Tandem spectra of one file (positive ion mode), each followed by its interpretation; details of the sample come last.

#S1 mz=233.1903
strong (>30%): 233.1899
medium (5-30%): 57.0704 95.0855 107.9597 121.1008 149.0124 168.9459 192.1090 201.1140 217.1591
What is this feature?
Ion formula probably C16H25O+. A better scan would help confirm this. It comes off at 5.9 min.

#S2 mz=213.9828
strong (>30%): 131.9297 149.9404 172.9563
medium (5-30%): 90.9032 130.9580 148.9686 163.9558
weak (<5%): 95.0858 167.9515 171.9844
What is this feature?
Likely inorganic or metal-containing ion. Estimated probability 0.80. It comes off at 5.9 min.

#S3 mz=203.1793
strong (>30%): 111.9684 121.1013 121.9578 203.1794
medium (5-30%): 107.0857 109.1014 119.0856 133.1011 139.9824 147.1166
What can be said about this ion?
Ion formula C15H23+; adduct and structure open. Estimated probability 0.94. It comes off at 5.9 min.
Peaks:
m/z 107.0857 C8H11+ loss of C7H12
m/z 109.1014 C8H13+ loss of C7H10
m/z 119.0856 C9H11+ loss of C6H12
m/z 121.1013 C9H13+ loss of C6H10
m/z 133.1011 C10H13+ loss of C5H10
m/z 147.1166 C11H15+ loss of C4H8
m/z 203.1794 C15H23+ precursor

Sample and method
Organism or sample type: Mus musculus
Mass spectrometer: Q Exactive
Method: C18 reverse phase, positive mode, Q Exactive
Material: serum
Extract: methanol-water (4:1)
Treatment: control (no sleep deprivation)
Strain: C57BL/6N
Health: healthy
Dataset: ONR Primary - plasma
